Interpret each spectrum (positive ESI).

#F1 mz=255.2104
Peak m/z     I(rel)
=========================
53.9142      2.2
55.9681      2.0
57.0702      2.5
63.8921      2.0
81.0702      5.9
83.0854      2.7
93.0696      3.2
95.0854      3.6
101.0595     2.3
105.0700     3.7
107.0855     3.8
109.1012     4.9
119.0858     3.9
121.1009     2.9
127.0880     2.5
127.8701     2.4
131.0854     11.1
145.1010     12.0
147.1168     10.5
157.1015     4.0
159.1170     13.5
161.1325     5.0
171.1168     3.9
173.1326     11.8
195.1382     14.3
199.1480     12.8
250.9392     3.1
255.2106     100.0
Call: Composition C19H27+; not identified further. It comes off at 295 s.
Fragment ions: 57.0702 C4H9+ (loss of C15H18); 81.0702 C6H9+ (loss of C13H18); 83.0854 C6H11+ (loss of C13H16); 93.0696 C7H9+ (loss of C12H18); 95.0854 C7H11+ (loss of C12H16); 105.0700 C8H9+ (loss of C11H18); 107.0855 C8H11+ (loss of C11H16); 109.1012 C8H13+ (loss of C11H14); 119.0858 C9H11+ (loss of C10H16); 121.1009 C9H13+ (loss of C10H14); 131.0854 C10H11+ (loss of C9H16); 145.1010 C11H13+ (loss of C8H14); 147.1168 C11H15+ (loss of C8H12); 157.1015 C12H13+ (loss of C7H14); 159.1170 C12H15+ (loss of C7H12); 161.1325 C12H17+ (loss of C7H10); 171.1168 C13H15+ (loss of C6H12); 173.1326 C13H17+ (loss of C6H10); 199.1480 C15H19+ (loss of C4H8); 255.2106 precursor

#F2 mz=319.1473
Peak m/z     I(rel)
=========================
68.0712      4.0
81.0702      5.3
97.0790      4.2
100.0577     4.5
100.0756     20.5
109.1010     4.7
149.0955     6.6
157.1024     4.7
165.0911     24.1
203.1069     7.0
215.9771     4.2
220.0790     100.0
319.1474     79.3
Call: Ion formula probably C17H23N2O2S+. It comes off at 297 s.
Fragment ions: 81.0702 C6H9+; 100.0756 C5H10NO+; 109.1010 C8H13+; 149.0955 C10H13O+ (loss of C7H10N2OS); 165.0911 C10H13O2+ (loss of C7H10N2S); 203.1069 C13H15O2+ (loss of C4H8N2S); 220.0790 C12H14NOS+ (loss of C5H9NO); 319.1474 precursor

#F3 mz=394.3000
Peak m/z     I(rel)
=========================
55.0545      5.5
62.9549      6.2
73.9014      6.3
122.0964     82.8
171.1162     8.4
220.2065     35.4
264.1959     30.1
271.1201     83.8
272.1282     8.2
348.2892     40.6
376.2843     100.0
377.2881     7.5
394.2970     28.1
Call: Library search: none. Formula: undetermined. By mass alone: 171.1162 C13H15+, 122.0964 C8H12N+, 55.0545 C4H7+. It comes off at 298 s.

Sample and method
Source: Homo sapiens
Acquired on: Q Exactive
Preparation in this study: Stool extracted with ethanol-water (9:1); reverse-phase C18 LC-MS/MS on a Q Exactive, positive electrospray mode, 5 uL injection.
Sample metadata: treatment: sleep restriction/sleep loss; method: C18 reverse phase, positive mode, Q Exactive; extract: ethanol-water (9:1); material: stool; time: visit 1
Project: ONR Primary - Stool
Keywords: metabolomics, GNPS, Humans, Sleep
Accession: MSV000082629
